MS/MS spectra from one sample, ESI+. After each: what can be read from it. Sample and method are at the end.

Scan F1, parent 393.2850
1. 57.0706 (20%) <C4H9+>
2. 67.0549 (2%)
3. 79.0549 (2%)
4. 91.0546 (2%)
5. 105.0702 (2%)
6. 126.0551 (2%)
7. 149.0230 (3%)
8. 209.1284 (7%) <C11H17N2O2+>
9. 218.1283 (3%)
10. 275.1747 (5%) <C16H23N2O2+>
11. 292.2017 (4%)
12. 293.1837 (4%)
13. 302.1856 (9%)
14. 376.2588 (100%) <C21H34N3O3+ loss of NH3>
15. 377.2620 (24%)
Call: [M+NH4]+ of C21H33N3O3; best candidate, uncertain: CC(C)(C)C(=O)Nc1cc(NC(=O)C(C)(C)C)cc(NC(=O)C(C)(C)C)c1. tR 2.7 min.
Possible structures for C21H33N3O3 [M+NH4]+ (probability): 0.64 CC(C)(C)C(=O)Nc1cc(NC(=O)C(C)(C)C)cc(NC(=O)C(C)(C)C)c1 | 0.05 N-[3,5-bis(2-methylbutanoylamino)phenyl]-2-methylbutanamide, CCC(C)C(=O)Nc1cc(NC(=O)C(C)CC)cc(NC(=O)C(C)CC)c1 | 0.31 none of these

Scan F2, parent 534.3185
1. 60.0815 (13%) <C3H10N+>
2. 67.0548 (2%)
3. 71.0735 (5%)
4. 79.0547 (2%)
5. 86.0969 (47%) <C5H12N+>
6. 93.0704 (2%)
7. 98.9844 (4%)
8. 104.1073 (75%) <C5H14NO+>
9. 105.1107 (3%)
10. 124.9999 (27%) <C2H6O4P+>
11. 184.0733 (100%) <C5H15NO4P+>
12. 185.0769 (4%)
13. 518.3243 (5%)
14. 534.3190 (22%) <precursor>
Call: Likely the lipid PC 18:2 (C26H48NO8P, [M+H]+). tR 2.7 min.

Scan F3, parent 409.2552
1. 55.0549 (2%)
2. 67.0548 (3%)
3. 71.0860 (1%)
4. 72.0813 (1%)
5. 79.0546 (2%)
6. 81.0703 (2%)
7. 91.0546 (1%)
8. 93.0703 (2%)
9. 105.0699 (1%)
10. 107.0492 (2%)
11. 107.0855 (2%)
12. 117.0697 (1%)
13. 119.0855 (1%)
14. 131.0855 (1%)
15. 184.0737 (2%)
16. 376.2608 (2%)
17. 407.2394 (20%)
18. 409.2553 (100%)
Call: The ion is C21H38NaO6+. This ion alone may not settle the call. tR 2.7 min.

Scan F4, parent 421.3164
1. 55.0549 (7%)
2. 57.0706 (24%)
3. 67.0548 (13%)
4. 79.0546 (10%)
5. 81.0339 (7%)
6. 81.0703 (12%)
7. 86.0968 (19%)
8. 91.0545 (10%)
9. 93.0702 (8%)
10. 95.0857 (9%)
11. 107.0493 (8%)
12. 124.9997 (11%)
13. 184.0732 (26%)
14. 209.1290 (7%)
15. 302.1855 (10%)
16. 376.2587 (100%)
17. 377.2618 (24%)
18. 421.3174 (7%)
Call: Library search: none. Tentative formulas, best first: C23H41N4O3+, score 0.18. Fragments with one fitting formula: 107.0493 C7H7O+, 95.0857 C7H11+, 93.0702 C7H9+, 91.0545 C7H7+, 86.0968 C5H12N+, 81.0703 C6H9+, 81.0339 C5H5O+, 79.0546 C6H7+, 67.0548 C5H7+, 57.0706 C4H9+, 55.0549 C4H7+. tR 2.8 min.

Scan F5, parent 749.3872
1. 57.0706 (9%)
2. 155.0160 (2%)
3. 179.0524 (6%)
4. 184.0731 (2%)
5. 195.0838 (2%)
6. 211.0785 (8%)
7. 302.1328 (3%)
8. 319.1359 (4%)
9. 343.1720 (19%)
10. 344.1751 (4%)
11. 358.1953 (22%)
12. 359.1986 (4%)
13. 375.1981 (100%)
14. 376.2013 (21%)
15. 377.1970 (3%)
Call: Possibly a dimer of the ion at 375.1981. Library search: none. Tentative formulas, best first: C35H61N2O13S+, score 0.17. Fragments with one fitting formula: 57.0706 C4H9+. tR 2.8 min.

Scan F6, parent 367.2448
1. 55.0550 (6%) <C4H7+>
2. 67.0548 (11%) <C5H7+>
3. 69.0704 (5%) <C5H9+>
4. 71.0861 (8%) <C5H11+>
5. 79.0547 (7%) <C6H7+>
6. 81.0704 (9%) <C6H9+>
7. 83.0859 (4%) <C6H11+>
8. 91.0546 (5%) <C7H7+>
9. 93.0702 (9%) <C7H9+>
10. 95.0860 (5%) <C7H11+>
11. 99.0808 (4%) <C6H11O+>
12. 105.0703 (5%) <C8H9+>
13. 107.0857 (5%) <C8H11+>
14. 109.1014 (4%) <C8H13+>
15. 151.1116 (6%) <C10H15O+>
16. 277.2154 (11%) <C16H30NaO2+ loss of C3H6O3>
17. 351.2530 (9%)
18. 367.2448 (100%) <precursor>
Call: Ion C19H36NaO5+, likely [M+Na]+ of C19H36O5; structure open. A better scan would help confirm this. tR 2.7 min.

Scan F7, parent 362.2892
1. 55.0549 (27%) <C4H7+>
2. 67.0548 (96%) <C5H7+>
3. 71.0861 (27%) <C5H11+>
4. 79.0548 (23%) <C6H7+>
5. 81.0704 (44%) <C6H9+>
6. 83.0860 (27%) <C6H11+>
7. 93.0702 (32%) <C7H9+>
8. 95.0859 (22%) <C7H11+>
9. 97.1015 (25%) <C7H13+>
10. 107.0858 (21%) <C8H11+>
11. 109.1014 (100%) <C8H13+>
12. 125.0961 (23%) <C8H13O+>
13. 155.1065 (69%) <C9H15O2+>
14. 173.1172 (52%) <C9H17O3+>
15. 187.1328 (96%) <C10H19O3+>
16. 203.1274 (29%) <C10H19O4+>
17. 277.2156 (47%) <C18H29O2+ loss of CH11NO3>
18. 309.2413 (22%)
Call: Ion C19H40NO5+, likely [M+NH4]+ of C19H36O5; structure open. tR 2.7 min.

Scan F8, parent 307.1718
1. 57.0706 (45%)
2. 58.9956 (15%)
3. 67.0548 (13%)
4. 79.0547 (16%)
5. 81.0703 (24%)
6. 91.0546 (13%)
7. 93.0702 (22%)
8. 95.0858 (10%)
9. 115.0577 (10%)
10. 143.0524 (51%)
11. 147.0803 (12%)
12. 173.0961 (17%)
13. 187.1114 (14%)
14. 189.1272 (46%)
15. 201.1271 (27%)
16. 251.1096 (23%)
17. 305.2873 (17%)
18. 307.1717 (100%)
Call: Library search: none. Tentative formulas, best first: C18H27O2S+, score 0.80. Under C18H27O2S+: peaks explained: 251.1096 C14H19O2S+, 201.1271 C14H17O+, 189.1272 C13H17O+, 187.1114 C13H15O+, 173.0961 C12H13O+, 147.0803 C10H11O+, 143.0524 C7H11OS+, 115.0577 C6H11S+, 95.0858 C7H11+, 93.0702 C7H9+, 91.0546 C7H7+, 81.0703 C6H9+, 79.0547 C6H7+, 67.0548 C5H7+, 58.9956 C2H3S+, 57.0706 C4H9+. Losses from the precursor: C4H8 to 251.1096. tR 2.7 min.

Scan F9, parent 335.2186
1. 55.0550 (4%) <C4H7+>
2. 56.0502 (3%)
3. 57.0706 (3%) <C4H9+>
4. 67.0548 (7%) <C5H7+>
5. 69.0704 (5%) <C5H9+>
6. 71.0862 (5%) <C5H11+>
7. 79.0548 (7%) <C6H7+>
8. 81.0703 (9%) <C6H9+>
9. 88.0760 (4%)
10. 91.0544 (4%) <C7H7+>
11. 93.0702 (5%) <C7H9+>
12. 95.0859 (5%) <C7H11+>
13. 105.0700 (4%) <C8H9+>
14. 119.0857 (4%) <C9H11+>
15. 285.2978 (5%)
16. 294.2425 (5%)
17. 333.3183 (19%)
18. 335.2185 (100%) <precursor>
Call: Ion C18H32NaO4+, likely [M+Na]+ of C18H32O4; structure open. tR 2.8 min.

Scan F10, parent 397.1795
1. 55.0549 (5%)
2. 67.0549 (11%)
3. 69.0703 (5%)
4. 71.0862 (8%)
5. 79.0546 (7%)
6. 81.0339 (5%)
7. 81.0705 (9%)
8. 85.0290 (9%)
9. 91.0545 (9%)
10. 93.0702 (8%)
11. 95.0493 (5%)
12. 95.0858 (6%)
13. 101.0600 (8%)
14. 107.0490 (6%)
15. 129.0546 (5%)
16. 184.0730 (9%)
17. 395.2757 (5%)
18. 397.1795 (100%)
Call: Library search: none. No formula scored well. Fragments with one fitting formula: 101.0600 C5H9O2+, 95.0858 C7H11+, 95.0493 C6H7O+, 93.0702 C7H9+, 91.0545 C7H7+, 85.0290 C4H5O2+, 81.0705 C6H9+, 81.0339 C5H5O+, 79.0546 C6H7+, 71.0862 C5H11+, 69.0703 C5H9+, 67.0549 C5H7+, 55.0549 C4H7+. tR 2.8 min.

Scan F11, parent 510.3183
1. 55.0550 (2%)
2. 60.0815 (18%) <C3H10N+>
3. 67.0548 (5%) <C5H7+>
4. 69.0705 (3%)
5. 71.0735 (5%)
6. 79.0548 (2%)
7. 81.0704 (4%) <C6H9+>
8. 86.0968 (53%) <C5H12N+>
9. 87.1002 (2%)
10. 95.0859 (4%) <C7H11+>
11. 98.9845 (4%)
12. 104.1073 (93%) <C5H14NO+>
13. 105.1106 (3%)
14. 124.9999 (29%) <C2H6O4P+>
15. 184.0733 (100%) <C5H15NO4P+>
16. 185.0767 (4%)
17. 492.3090 (4%)
18. 510.3187 (30%) <precursor>
Call: A weak lead: LPC 16:1;O, C24H48NO8P, [M+H]+. tR 2.7 min.

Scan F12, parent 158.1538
1. 55.0550 (12%) <C4H7+>
2. 57.0706 (18%) <C4H9+>
3. 69.0705 (17%) <C5H9+ loss of C4H11NO>
4. 74.9381 (10%)
5. 79.0547 (7%) <C6H7+ loss of C3H13NO>
6. 81.0704 (6%) <C6H9+ loss of C3H11NO>
7. 83.0496 (10%) <C5H7O+ loss of C4H13N>
8. 91.0546 (7%)
9. 93.0702 (7%)
10. 95.0859 (7%) <C7H11+ loss of C2H9NO>
11. 97.0651 (7%)
12. 97.1015 (7%) <C7H13+ loss of C2H7NO>
13. 102.0916 (41%) <C5H12NO+ loss of C4H8>
14. 115.9641 (16%)
15. 117.0700 (11%)
16. 129.0698 (9%)
17. 131.0856 (11%)
18. 158.1538 (100%) <precursor>
Call: Ion C9H20NO+, likely [M+H]+ of C9H19NO; structure open. tR 2.6 min.

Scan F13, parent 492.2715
1. 55.0549 (21%) <C4H7+>
2. 67.0548 (49%) <C5H7+>
3. 69.0704 (29%) <C5H9+>
4. 71.0861 (20%) <C5H11+>
5. 79.0547 (30%) <C6H7+>
6. 81.0704 (49%) <C6H9+>
7. 91.0546 (21%) <C7H7+>
8. 93.0703 (33%) <C7H9+>
9. 95.0859 (32%) <C7H11+>
10. 98.9845 (24%) <H4O4P+>
11. 107.0858 (27%) <C8H11+>
12. 109.1013 (21%) <C8H13+>
13. 184.0731 (24%) <C5H15NO4P+>
14. 277.2158 (44%) <C18H29O2+>
15. 351.2523 (100%) <C21H35O4+>
16. 352.2555 (21%)
17. 353.2677 (50%)
18. 431.2194 (44%) <C21H36O7P+ loss of C2H7NO>
Call: Tentative composition C23H43NO8P+. Class: Glycerophospholipids. tR 2.7 min.

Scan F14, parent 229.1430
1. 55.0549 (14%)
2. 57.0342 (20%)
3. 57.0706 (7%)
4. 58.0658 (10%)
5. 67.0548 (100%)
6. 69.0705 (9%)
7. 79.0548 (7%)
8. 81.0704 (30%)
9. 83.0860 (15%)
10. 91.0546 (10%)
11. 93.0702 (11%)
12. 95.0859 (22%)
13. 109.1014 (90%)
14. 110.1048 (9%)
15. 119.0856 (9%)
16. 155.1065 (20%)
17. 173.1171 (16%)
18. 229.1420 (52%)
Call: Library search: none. No formula scored well. Losses from the precursor: C6H10O4 to 83.0860. Fragments with one fitting formula: 109.1014 C8H13+, 95.0859 C7H11+, 93.0702 C7H9+, 83.0860 C6H11+, 81.0704 C6H9+, 79.0548 C6H7+, 69.0705 C5H9+, 67.0548 C5H7+, 58.0658 C3H8N+, 57.0706 C4H9+, 57.0342 C3H5O+, 55.0549 C4H7+. tR 2.7 min.

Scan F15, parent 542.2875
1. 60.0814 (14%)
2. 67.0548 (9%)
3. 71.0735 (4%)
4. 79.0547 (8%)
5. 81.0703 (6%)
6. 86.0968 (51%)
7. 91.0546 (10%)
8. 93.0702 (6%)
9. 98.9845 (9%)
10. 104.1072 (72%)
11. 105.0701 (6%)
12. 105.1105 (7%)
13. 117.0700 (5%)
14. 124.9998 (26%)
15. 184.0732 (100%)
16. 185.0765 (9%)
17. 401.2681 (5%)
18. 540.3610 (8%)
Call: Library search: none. No formula scored well. Fragments with one fitting formula: 105.0701 C8H9+, 104.1072 C5H14NO+, 93.0702 C7H9+, 91.0546 C7H7+, 86.0968 C5H12N+, 81.0703 C6H9+, 79.0547 C6H7+, 67.0548 C5H7+, 60.0814 C3H10N+. tR 2.7 min.

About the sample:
Organism: Mus musculus
Instrument: Q Exactive
Method: C8 column, positive mode, Q Exactive
Treatment: carnitine
Material: heart slices
Extract: methanol-water (1:1)
Latitude and longitude as deposited: 35.19 N, 97.44 W
Study: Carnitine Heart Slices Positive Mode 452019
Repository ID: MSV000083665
